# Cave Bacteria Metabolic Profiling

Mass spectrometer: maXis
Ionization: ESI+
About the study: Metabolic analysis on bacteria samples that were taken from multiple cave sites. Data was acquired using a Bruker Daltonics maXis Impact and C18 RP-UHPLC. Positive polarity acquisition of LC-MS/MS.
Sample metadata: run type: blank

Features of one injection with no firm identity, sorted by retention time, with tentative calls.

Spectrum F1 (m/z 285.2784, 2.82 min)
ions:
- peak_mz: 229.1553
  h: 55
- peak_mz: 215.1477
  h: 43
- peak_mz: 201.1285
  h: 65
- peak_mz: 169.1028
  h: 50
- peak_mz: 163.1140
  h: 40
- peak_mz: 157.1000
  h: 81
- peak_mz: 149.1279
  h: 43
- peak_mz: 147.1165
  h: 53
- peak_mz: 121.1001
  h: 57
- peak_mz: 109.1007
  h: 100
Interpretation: Best ion formula, uncertain: C18H37O2+. Some main peaks are unassigned, so the spectrum may be mixed.

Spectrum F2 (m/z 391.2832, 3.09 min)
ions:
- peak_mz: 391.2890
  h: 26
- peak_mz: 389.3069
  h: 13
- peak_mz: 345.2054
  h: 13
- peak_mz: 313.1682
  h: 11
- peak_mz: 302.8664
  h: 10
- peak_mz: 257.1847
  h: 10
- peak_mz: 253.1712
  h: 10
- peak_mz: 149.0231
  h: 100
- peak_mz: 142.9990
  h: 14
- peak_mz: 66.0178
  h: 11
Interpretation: Best ion formula, uncertain: C24H39O4+. Likely class: Benzene and substituted derivatives.
Chance of each structure for C24H38O4 [M+H]+: Di-n-2-propylpentylphthalate, CCCC(CCC)COC(=O)c1ccccc1C(=O)OCC(CCC)CCC 0.05 | 2-O-octan-3-yl 1-O-octyl benzene-1,2-dicarboxylate, CCCCCCCCOC(=O)c1ccccc1C(=O)OC(CC)CCCCC 0.04 | 1-O-decyl 2-O-(4-methylpentyl) benzene-1,2-dicarboxylate, CCCCCCCCCCOC(=O)c1ccccc1C(=O)OCCCC(C)C 0.03 | none of these 0.88

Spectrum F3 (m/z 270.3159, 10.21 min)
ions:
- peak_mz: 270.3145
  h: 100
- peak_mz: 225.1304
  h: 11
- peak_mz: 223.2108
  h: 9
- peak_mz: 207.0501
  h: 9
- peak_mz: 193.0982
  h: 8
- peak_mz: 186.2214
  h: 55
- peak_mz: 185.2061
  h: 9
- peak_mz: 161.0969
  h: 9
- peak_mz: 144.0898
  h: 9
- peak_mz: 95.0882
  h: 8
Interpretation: Best ion formula, uncertain: C18H40N+.

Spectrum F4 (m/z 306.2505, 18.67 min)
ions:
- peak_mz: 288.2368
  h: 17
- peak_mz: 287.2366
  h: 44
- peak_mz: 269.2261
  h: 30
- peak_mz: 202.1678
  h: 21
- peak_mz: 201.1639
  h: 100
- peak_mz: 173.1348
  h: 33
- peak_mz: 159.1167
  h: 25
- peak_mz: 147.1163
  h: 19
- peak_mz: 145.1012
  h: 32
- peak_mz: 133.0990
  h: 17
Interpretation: The ion is C20H33O2+. The selected precursor is its M+1 isotope peak.
